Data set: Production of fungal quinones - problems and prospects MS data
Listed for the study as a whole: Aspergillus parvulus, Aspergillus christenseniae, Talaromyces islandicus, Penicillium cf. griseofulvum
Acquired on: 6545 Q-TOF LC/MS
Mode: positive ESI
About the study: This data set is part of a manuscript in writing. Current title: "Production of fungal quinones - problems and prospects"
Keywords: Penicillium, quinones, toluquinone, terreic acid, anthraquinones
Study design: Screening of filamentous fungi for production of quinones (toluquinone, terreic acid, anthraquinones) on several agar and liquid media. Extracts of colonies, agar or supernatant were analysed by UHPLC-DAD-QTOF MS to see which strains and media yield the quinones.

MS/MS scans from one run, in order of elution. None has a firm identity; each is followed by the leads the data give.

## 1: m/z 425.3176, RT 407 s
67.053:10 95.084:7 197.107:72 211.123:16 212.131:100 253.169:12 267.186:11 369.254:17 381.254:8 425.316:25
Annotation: Ion C27H41N2O2+, likely [M+H]+ of C27H40N2O2; structure open.
Fragment ions: 67.053 = C5H7+ | 95.084 = C7H11+ | 197.107 = C13H13N2+ | 211.123 = C14H15N2+ | 212.131 = C14H16N2+• | 253.169 = C17H21N2+ | 267.186 = C18H23N2+ | 369.254 = C23H33N2O2+ | 381.254 = C24H33N2O2+ | 425.316 = C27H41N2O2+ precursor

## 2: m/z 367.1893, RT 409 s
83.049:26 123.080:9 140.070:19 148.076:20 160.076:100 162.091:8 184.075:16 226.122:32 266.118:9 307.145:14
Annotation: Formula candidates: C18H27N2O6+, score 0.09.

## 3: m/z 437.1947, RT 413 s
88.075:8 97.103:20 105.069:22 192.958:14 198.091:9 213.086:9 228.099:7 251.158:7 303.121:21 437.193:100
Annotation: Tentative composition C24H30NaO6+. A better scan would help confirm this.

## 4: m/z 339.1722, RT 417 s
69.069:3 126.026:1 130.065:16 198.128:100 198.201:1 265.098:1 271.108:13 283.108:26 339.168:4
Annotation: [M+H]+ of C20H22N2O3, probably CC(=O)C1=C(O)C(Cc2c[nH]c3cccc(CC=C(C)C)c23)N=C1O.
Ranked candidates for C20H22N2O3 [M+H]+: 0.72 CC(=O)C1=C(O)C(Cc2c[nH]c3cccc(CC=C(C)C)c23)N=C1O | 0.28 none of these
Fragment ions: 130.065 = C9H8N+ indolylmethyl (quinolinium) | 198.128 = C14H16N+ (*Cc1c[nH]c2cccc(CC=C(C)C)c12) | 271.108 = C15H15N2O3+ (*c1cccc2[nH]cc(CC3N=C(O)C(C(C)=O)=C3O)c12) | 283.108 = C16H15N2O3+ (*Cc1cccc2[nH]cc(CC3N=C(O)C(C(C)=O)=C3O)c12) | 339.168 = C20H23N2O3+ precursor

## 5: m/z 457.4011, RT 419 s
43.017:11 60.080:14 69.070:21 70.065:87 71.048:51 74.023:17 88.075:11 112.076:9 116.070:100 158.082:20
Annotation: Tentative composition C26H53N2O4+.
Fragment ions: 43.017 = C2H3O+ | 60.080 = C3H10N+ | 69.070 = C5H9+ | 70.065 = C4H8N+ | 71.048 = C4H7O+ | 74.023 = C2H4NO2+ | 88.075 = C4H10NO+ | 112.076 = C6H10NO+ | 116.070 = C5H10NO2+ | 158.082 = C7H12NO3+

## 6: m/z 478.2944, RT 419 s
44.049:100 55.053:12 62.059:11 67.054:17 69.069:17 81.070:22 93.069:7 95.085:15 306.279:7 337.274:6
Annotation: Ion C23H45NO7P+, likely [M+H]+ of C23H44NO7P; structure open.
Fragment ions: 44.049 = C2H6N+ | 55.053 = C4H7+ | 62.059 = C2H8NO+ | 67.054 = C5H7+ | 69.069 = C5H9+ | 81.070 = C6H9+ | 93.069 = C7H9+ | 95.085 = C7H11+ | 306.279 = C20H36NO+ | 337.274 = C21H37O3+

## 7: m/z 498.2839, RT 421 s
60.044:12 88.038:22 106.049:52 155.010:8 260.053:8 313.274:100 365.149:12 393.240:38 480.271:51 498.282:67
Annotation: Tentatively the lipid LPS 16:0 (C22H44NO9P, [M+H]+). A better scan would help confirm this.
Fragment ions: 60.044 = C2H6NO+ | 88.038 = C3H6NO2+ | 106.049 = C3H8NO3+ | 155.010 = C3H8O5P+ | 313.274 = C19H37O3+ | 393.240 = C19H38O6P+ | 480.271 = C22H43NO8P+ | 498.282 = C22H45NO9P+ precursor

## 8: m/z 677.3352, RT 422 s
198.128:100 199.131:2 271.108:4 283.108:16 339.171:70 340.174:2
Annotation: Tentative composition C40H45N4O6+. Another ion of the same compound would help confirm this.
Fragment ions: 198.128 = C14H16N+ | 271.108 = C15H15N2O3+ | 283.108 = C16H15N2O3+ | 339.171 = C20H23N2O3+

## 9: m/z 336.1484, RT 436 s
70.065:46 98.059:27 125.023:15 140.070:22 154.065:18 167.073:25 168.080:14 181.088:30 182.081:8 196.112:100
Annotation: Formula candidates: C17H23ClN3O2+, score 0.42. By mass alone: 70.065 C4H8N+. Commonly read as 70.065 (proline immonium), though other structures fit.

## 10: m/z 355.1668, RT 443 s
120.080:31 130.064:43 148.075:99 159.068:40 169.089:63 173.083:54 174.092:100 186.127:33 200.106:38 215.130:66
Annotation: [M+H]+ of C20H22N2O4; best candidate, uncertain: Asperorydine H, CNc1cccc2c1C(=O)C1C3C(O)=C(C(C)=O)C(=O)N3C(C)(C)C1C2.
Ranked candidates for C20H22N2O4 [M+H]+: 0.54 Asperorydine H, CNc1cccc2c1C(=O)C1C3C(O)=C(C(C)=O)C(=O)N3C(C)(C)C1C2 | 0.46 none of these
Fragment ions: 120.080 = C8H10N+ | 130.064 = C9H8N+ | 148.075 = C9H10NO+ | 159.068 = C10H9NO+• | 169.089 = C12H11N+• | 173.083 = C11H11NO+• | 174.092 = C11H12NO+ | 186.127 = C13H16N+ | 200.106 = C13H14NO+ | 215.130 = C14H17NO+•

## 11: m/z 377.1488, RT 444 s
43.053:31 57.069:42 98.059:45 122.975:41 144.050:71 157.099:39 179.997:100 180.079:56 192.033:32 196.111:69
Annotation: Tentative composition C20H22N2NaO4+. Another ion of the same compound would help confirm this.
Fragment ions: 57.069 = C4H9+ | 98.059 = C5H8NO+ | 180.079 = C13H10N+ | 196.111 = C14H14N+

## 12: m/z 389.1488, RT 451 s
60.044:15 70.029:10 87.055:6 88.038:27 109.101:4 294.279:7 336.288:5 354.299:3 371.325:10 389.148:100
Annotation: Ion C21H22N2NaO4+, likely [M+Na]+ of C21H22N2O4; structure open. Another ion of the same compound would help confirm this.
Fragment ions: 60.044 = C2H6NO+ | 70.029 = C3H4NO+ | 87.055 = C3H7N2O+ | 88.038 = C3H6NO2+ | 109.101 = C8H13+ | 389.148 = C21H22N2NaO4+ precursor

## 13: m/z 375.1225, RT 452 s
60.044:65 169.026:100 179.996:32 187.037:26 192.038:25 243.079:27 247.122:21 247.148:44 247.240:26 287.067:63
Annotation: Mass differences fit C5H8O4 to 243.079. By mass alone: 60.044 C2H6NO+.

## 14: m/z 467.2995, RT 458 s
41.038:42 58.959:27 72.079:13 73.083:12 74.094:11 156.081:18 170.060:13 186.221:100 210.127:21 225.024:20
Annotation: Composition C24H44NaO7+; not identified further. Another ion of the same compound would help confirm this. Some main peaks are unassigned, so the spectrum may be mixed.

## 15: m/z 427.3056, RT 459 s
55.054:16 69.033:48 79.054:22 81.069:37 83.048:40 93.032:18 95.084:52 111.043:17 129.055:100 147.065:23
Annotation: Composition C24H43O6+; not identified further. A better scan would help confirm this.
Ranked candidates for C24H42O6 [M+H]+: 0.11 CCCCCC=CCC=CCCCCCCCC(=O)OCC(O)C1OCC(O)C1O | 0.03 CCCCCC=CCC=CCCCCCCCC(=O)OC(CO)C1OCC(O)C1O | 0.86 none of these
Fragment ions: 55.054 = C4H7+ | 69.033 = C4H5O+ | 79.054 = C6H7+ | 81.069 = C6H9+ | 83.048 = C5H7O+ | 93.032 = C6H5O+ | 95.084 = C7H11+ | 129.055 = C6H9O3+ | 147.065 = C6H11O4+

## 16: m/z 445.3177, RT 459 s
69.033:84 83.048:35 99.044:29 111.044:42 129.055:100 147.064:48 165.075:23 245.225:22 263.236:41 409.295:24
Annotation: Tentatively the lipid FA 18:2 ester of mannitol (C24H44O7, [M+H]+).
Fragment ions: 69.033 = C4H5O+ | 83.048 = C5H7O+ | 99.044 = C5H7O2+ | 111.044 = C6H7O2+ | 129.055 = C6H9O3+ | 147.064 = C6H11O4+ | 165.075 = C6H13O5+ | 263.236 = C18H31O+ | 409.295 = C24H41O5+

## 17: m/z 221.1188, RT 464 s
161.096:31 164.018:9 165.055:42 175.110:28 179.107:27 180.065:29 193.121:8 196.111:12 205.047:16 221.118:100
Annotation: Ion C13H17O3+, likely [M+H]+ of C13H16O3; structure open.
Fragment ions: 161.096 = C11H13O+ | 165.055 = C9H9O3+ | 175.110 = C12H15O+ | 179.107 = C11H15O2+ | 193.121 = C12H17O2+ | 221.118 = C13H17O3+ precursor

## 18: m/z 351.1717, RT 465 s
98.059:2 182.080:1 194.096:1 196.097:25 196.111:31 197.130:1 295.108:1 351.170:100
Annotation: Ion C21H23N2O3+, likely [M+H]+ of C21H22N2O3; structure open.
Fragment ions: 98.059 = C5H8NO+ | 196.097 = C10H14NO3+ | 196.111 = C14H14N+ | 295.108 = C17H15N2O3+ | 351.170 = C21H23N2O3+ precursor

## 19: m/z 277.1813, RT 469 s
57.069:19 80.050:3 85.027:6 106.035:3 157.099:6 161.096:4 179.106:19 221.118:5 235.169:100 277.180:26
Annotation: [M+H]+ of C17H24O3; a weak lead is (2,6-ditert-butyl-4-formylphenyl) acetate, CC(=O)Oc1c(C(C)(C)C)cc(C=O)cc1C(C)(C)C or something close to it.
Ranked candidates for C17H24O3 [M+H]+: 0.38 (2,6-ditert-butyl-4-formylphenyl) acetate, CC(=O)Oc1c(C(C)(C)C)cc(C=O)cc1C(C)(C)C | 0.05 (2,4-ditert-butyl-6-formylphenyl) acetate, CC(=O)Oc1c(C=O)cc(C(C)(C)C)cc1C(C)(C)C | 0.03 (3,6-ditert-butyl-2-formylphenyl) acetate, CC(=O)Oc1c(C(C)(C)C)ccc(C(C)(C)C)c1C=O | 0.03 CC(=O)OC=C1C=C(C(C)(C)C)C(=O)C(C(C)(C)C)=C1 | 0.51 none of these
Fragment ions: 57.069 = C4H9+ | 179.106 = C11H15O2+ | 221.118 = C13H17O3+ | 235.169 = C15H23O2+ | 277.180 = C17H25O3+ precursor

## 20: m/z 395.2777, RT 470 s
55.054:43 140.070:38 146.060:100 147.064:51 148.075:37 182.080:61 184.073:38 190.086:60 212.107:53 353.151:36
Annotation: Formula candidates: C18H39N2O7+, score 0.32. By mass alone: 55.054 C4H7+.

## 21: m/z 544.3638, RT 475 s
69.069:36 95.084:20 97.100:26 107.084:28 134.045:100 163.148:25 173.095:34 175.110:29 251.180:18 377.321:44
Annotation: Tentative composition C32H50NO6+.
Fragment ions: 69.069 = C5H9+ | 95.084 = C7H11+ | 107.084 = C8H11+ | 134.045 = C4H8NO4+ | 163.148 = C12H19+ | 173.095 = C12H13O+ | 251.180 = C19H23+ | 377.321 = C28H41+

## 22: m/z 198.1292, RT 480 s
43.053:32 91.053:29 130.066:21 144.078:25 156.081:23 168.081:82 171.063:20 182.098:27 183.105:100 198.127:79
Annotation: Ion C14H16N+, likely [M+H]+ of C14H15N; structure open.
Ranked candidates for C14H15N [M+H]+: 0.31 3,3-dimethyl-4,9-dihydrocarbazole, CC1(C)C=Cc2[nH]c3ccccc3c2C1 | 0.10 2,2-dimethyl-1,9-dihydrocarbazole, CC1(C)C=Cc2c([nH]c3ccccc23)C1 | 0.03 CC1=Cc2c([nH]c3ccccc23)CC1C (in silico) | 0.56 none of these
Fragment ions: 43.053 = C3H7+ | 91.053 = C7H7+ | 130.066 = C9H8N+ | 156.081 = C11H10N+ | 168.081 = C12H10N+ | 183.105 = C13H13N+• | 198.127 = C14H16N+ precursor

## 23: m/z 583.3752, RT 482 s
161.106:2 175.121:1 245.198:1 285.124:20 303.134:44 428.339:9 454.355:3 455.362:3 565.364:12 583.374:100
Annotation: Formula candidates: C27H56N2O9P+, score 0.45; C34H51N2O6+, score 0.31; C32H52N2NaO6+, score 0.10.

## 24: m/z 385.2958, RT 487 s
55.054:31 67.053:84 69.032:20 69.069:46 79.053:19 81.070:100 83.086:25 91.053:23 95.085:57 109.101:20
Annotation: Tentative composition C22H41O5+. Another ion of the same compound would help confirm this.
Fragment ions: 55.054 = C4H7+ | 67.053 = C5H7+ | 69.032 = C4H5O+ | 69.069 = C5H9+ | 79.053 = C6H7+ | 81.070 = C6H9+ | 83.086 = C6H11+ | 91.053 = C7H7+ | 95.085 = C7H11+ | 109.101 = C8H13+

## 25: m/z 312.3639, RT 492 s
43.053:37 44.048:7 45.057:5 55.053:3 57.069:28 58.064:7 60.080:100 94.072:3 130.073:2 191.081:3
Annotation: [M]+ of C21H46N; a weak lead is trimethyl(octadecyl)azanium, CCCCCCCCCCCCCCCCCC[N+](C)(C)C or something close to it.
Ranked candidates for C21H46N [M]+: 0.64 trimethyl(octadecyl)azanium, CCCCCCCCCCCCCCCCCC[N+](C)(C)C | 0.36 none of these
Fragment ions: 43.053 = C3H7+ | 44.048 = C2H6N+ | 57.069 = C4H9+ | 58.064 = C3H8N+ | 60.080 = C3H10N+

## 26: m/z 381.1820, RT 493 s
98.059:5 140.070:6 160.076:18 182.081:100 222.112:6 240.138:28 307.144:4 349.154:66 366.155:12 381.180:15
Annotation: Ion C22H25N2O4+, likely [M+H]+ of C22H24N2O4; structure open.
Fragment ions: 98.059 = C5H8NO+ | 140.070 = C7H10NO2+ | 160.076 = C10H10NO+ | 182.081 = C9H12NO3+ | 222.112 = C12H16NO3+ | 240.138 = C16H18NO+ | 307.144 = C19H19N2O2+ | 349.154 = C21H21N2O3+ | 366.155 = C21H22N2O4+• | 381.180 = C22H25N2O4+ precursor

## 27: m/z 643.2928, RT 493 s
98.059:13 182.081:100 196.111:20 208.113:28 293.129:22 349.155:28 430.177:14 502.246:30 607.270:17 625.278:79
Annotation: Formula candidates: C37H40N4NaO5+, score 0.09; C30H47N2O11S+, score 0.09. Mass differences fit H2O to 625.278, 2 H2O to 607.270.

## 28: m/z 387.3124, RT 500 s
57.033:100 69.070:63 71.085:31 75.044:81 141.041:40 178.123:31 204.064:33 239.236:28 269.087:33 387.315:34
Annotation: Tentative composition C22H43O5+.
Ranked candidates for C22H42O5 [M+H]+: 0.07 CCCCCCCCCCCCC=CCCOC1COC(C(O)CO)C1O | 0.04 CCC=CCCCCCCCCCCCCOC1COC(C(O)CO)C1O | 0.03 CC=CCCCCCCCCCCCCCOC1COC(C(O)CO)C1O | 0.86 none of these
Fragment ions: 57.033 = C3H5O+ | 69.070 = C5H9+ | 71.085 = C5H11+ | 75.044 = C3H7O2+ | 239.236 = C16H31O+

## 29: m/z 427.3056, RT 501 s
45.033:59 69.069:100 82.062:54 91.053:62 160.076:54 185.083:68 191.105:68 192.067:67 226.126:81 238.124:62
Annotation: By mass alone: 69.069 C5H9+, 45.033 C2H5O+.

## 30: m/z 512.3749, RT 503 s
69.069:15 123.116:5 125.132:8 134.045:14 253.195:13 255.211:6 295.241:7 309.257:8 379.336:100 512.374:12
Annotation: [M+H]+ of C32H49NO4, probably 1-(ergostan-3beta-yl)-aspartate, CC(C)C(C)C=CC(C)C1CCC2C3=CC=C4CC(OC(=O)C(N)CC(=O)O)CCC4(C)C3CCC21C.
Ranked candidates for C32H49NO4 [M+H]+: 0.72 1-(ergostan-3beta-yl)-aspartate, CC(C)C(C)C=CC(C)C1CCC2C3=CC=C4CC(OC(=O)C(N)CC(=O)O)CCC4(C)C3CCC21C | 0.28 none of these
Fragment ions: 69.069 = C5H9+ | 123.116 = C9H15+ | 125.132 = C9H17+ (*C(C)C=CC(C)C(C)C) | 134.045 = C4H8NO4+ (*OC(=O)C(N)CC(=O)O) | 253.195 = C19H25+ | 255.211 = C19H27+ | 295.241 = C22H31+ | 309.257 = C23H33+ | 379.336 = C28H43+ | 512.374 = C32H50NO4+ precursor

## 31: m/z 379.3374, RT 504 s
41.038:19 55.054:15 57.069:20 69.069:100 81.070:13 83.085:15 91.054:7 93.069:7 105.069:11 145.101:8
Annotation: Composition C28H43+; not identified further. A better scan would help confirm this.
Ranked candidates: 0.23 Ergosterol, CC(C)C(C)C=CC(C)C1CCC2C3=CC=C4CC(O)CCC4(C)C3CCC21C as [M+H-H2O]+ | 0.07 CC(C)C(C)C=CC(C)C1CCC2C3C(O)C=C4CC(O)CCC4(C)C3CCC12C as [M+H-2H2O]+ | 0.04 CC1=C(C=CC2=CCCC3(C)C2CCC3C(C)C=CC(C)C(C)C)CC(O)CC1 as [M+H-H2O]+ | 0.03 ergosta-7,22-diene-3beta,6beta-diol, CC(C)C(C)C=CC(C)C1CCC2C3=CC(O)C4CC(O)CCC4(C)C3CCC21C as [M+H-2H2O]+ | 0.63 none of these
Fragment ions: 41.038 = C3H5+ | 55.054 = C4H7+ | 57.069 = C4H9+ | 69.069 = C5H9+ | 81.070 = C6H9+ | 83.085 = C6H11+ | 91.054 = C7H7+ | 93.069 = C7H9+ | 105.069 = C8H9+ | 145.101 = C11H13+

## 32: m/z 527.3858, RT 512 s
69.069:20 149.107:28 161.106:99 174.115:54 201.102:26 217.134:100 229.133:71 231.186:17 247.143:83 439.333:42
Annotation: Formula candidates: C32H51N2O4+, score 0.21. By mass alone: 161.106 C10H13N2+, 69.069 C5H9+.

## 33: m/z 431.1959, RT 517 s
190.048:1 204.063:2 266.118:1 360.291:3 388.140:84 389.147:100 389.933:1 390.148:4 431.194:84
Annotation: Ion C24H28N2NaO4+, likely [M+Na]+ of C24H28N2O4; structure open. Another ion of the same compound would help confirm this.
Fragment ions: 388.140 = C21H21N2NaO4+• | 389.147 = C21H22N2NaO4+ | 431.194 = C24H28N2NaO4+ precursor

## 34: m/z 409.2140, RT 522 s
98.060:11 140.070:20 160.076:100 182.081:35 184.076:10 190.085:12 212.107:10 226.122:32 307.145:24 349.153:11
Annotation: Ion C24H29N2O4+, likely [M+H]+ of C24H28N2O4; structure open.
Fragment ions: 98.060 = C5H8NO+ | 140.070 = C7H10NO2+ | 160.076 = C10H10NO+ | 182.081 = C9H12NO3+ | 184.076 = C12H10NO+ | 190.085 = C11H12NO2+ | 212.107 = C14H14NO+ | 226.122 = C15H16NO+ | 307.145 = C19H19N2O2+ | 349.153 = C21H21N2O3+
